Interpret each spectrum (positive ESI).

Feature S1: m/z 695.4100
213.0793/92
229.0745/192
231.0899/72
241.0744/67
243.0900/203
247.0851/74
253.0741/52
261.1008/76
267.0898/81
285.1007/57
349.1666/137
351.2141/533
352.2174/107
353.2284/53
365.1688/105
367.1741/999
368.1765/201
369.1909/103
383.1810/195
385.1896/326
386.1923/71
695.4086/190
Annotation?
No formula scored well. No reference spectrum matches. RT = 234 s

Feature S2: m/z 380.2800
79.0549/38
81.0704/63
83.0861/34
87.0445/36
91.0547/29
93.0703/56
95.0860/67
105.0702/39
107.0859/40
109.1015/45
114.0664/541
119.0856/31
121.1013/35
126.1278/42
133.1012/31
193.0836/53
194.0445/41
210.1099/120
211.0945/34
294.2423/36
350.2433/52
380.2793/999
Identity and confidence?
Best ion formula, uncertain: C22H38NO4+. This scan alone may not settle the call. RT = 229 s

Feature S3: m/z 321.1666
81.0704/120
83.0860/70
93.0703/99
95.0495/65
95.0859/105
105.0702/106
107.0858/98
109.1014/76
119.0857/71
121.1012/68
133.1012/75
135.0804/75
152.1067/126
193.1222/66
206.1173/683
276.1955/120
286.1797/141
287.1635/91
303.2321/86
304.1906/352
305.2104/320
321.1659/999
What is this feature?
Best ion formula, uncertain: C16H26NaO5+. This scan alone may not settle the call. RT = 233 s

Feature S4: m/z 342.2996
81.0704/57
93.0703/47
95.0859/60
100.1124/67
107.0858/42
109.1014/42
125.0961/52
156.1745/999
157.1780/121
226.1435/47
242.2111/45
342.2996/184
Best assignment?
Fragments with one fitting formula: 156.1745 C10H22N+, 100.1124 C6H14N+, 95.0859 C7H11+. Ranked ion formulas (unconfirmed): C20H40NO3+ (85% of fragment height). Top candidate: [M+H]+ of C20H39NO3. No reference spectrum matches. RT = 233 s

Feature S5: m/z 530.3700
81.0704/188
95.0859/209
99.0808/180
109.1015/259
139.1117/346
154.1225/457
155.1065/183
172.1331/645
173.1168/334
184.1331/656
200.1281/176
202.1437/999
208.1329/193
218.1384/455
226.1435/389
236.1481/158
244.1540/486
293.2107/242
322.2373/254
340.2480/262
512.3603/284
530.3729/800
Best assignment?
Precursor loses H2O to 512.3603. Fragments with one fitting formula: 139.1117 C9H15O+, 109.1015 C8H13+, 95.0859 C7H11+. Ranked ion formulas (unconfirmed): C28H52NO8+ (100% of fragment height). Top candidate: [M+H]+ of C28H51NO8. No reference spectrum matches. RT = 228 s

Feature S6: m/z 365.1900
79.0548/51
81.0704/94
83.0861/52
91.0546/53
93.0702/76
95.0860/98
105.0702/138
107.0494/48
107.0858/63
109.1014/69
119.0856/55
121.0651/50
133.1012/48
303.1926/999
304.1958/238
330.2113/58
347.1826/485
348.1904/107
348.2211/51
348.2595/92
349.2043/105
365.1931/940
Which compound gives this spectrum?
Fragments with one fitting formula: 105.0702 C8H9+, 95.0860 C7H11+, 81.0704 C6H9+. No formula scored well. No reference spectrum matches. RT = 230 s

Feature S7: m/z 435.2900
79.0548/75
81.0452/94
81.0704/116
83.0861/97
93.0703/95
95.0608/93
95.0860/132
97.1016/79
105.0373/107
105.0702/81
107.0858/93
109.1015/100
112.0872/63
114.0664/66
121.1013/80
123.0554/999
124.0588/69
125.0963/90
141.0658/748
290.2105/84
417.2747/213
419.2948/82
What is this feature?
Fragments with one fitting formula: 141.0658 C6H9N2O2+, 123.0554 C6H7N2O+, 95.0860 C7H11+. No formula scored well. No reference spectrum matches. RT = 232 s

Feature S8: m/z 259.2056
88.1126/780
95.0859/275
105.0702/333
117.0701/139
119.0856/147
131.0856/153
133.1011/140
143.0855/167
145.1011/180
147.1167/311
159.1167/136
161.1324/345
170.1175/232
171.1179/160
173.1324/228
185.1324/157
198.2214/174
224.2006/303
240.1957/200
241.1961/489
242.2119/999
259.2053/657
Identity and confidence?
Precursor loses H2O to 241.1961. Ion formula C18H27O+; adduct and structure open. RT = 229 s

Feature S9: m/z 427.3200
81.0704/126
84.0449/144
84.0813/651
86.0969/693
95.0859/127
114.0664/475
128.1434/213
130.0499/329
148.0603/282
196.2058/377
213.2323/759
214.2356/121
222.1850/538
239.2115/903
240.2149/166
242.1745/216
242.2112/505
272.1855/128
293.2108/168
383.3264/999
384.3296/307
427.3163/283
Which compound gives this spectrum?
Fragments with one fitting formula: 114.0664 C4H8N3O+, 86.0969 C5H12N+, 84.0813 C5H10N+. No formula scored well. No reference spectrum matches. RT = 228 s

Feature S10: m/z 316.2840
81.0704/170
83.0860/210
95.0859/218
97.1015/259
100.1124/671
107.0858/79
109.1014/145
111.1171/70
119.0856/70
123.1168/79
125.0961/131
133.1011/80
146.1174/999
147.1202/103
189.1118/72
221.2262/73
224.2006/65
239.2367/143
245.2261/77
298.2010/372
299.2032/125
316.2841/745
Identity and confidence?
Best ion formula, uncertain: C18H38NO3+. RT = 229 s

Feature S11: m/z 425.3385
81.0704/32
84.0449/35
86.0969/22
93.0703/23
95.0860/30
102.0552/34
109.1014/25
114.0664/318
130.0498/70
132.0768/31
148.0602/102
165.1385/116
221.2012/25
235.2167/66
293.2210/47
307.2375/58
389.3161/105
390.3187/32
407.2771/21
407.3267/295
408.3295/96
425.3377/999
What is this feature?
Fragments with one fitting formula: 165.1385 C10H17N2+, 130.0498 C5H8NO3+, 114.0664 C4H8N3O+. No formula scored well. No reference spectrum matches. RT = 233 s

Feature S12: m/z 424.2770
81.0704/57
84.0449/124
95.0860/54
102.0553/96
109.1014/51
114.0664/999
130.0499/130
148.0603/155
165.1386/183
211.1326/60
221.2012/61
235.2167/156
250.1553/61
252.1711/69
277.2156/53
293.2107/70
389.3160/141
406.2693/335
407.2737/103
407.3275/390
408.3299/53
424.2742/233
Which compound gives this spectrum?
Fragments with one fitting formula: 165.1386 C10H17N2+, 130.0499 C5H8NO3+, 114.0664 C4H8N3O+. No formula scored well. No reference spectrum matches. RT = 231 s

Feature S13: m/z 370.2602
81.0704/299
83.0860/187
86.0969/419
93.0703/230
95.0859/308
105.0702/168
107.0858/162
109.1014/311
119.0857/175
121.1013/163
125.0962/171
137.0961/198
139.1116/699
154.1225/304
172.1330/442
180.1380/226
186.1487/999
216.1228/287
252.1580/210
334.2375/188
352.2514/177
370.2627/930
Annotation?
Precursor loses H2O to 352.2514. Fragments with one fitting formula: 109.1014 C8H13+, 95.0859 C7H11+, 86.0969 C5H12N+. No formula scored well. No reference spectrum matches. RT = 231 s

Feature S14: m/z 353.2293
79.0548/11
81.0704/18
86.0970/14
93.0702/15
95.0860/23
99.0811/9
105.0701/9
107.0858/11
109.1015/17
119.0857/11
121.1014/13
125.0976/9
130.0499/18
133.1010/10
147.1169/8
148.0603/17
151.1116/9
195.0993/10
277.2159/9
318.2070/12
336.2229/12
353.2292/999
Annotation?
Fragments with one fitting formula: 130.0499 C5H8NO3+, 95.0860 C7H11+, 81.0704 C6H9+. No formula scored well. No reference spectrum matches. RT = 231 s

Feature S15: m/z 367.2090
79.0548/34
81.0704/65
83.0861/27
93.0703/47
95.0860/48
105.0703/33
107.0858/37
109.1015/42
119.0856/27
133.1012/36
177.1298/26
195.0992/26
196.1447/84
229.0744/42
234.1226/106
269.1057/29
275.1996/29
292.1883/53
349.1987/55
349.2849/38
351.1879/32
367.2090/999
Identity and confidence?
Precursor loses H2O to 349.1987. Best ion formula, uncertain: C18H32NaO6+. RT = 227 s

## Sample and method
Source given for the study: Homo sapiens
Acquired on: Q Exactive
Preparation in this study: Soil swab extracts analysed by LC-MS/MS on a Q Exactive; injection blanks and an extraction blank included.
This injection: health: post rupture; treatment: corpse decomposition; material: soil beneath corpse left hip; time: 14 days since placement; setting: pine forest
Data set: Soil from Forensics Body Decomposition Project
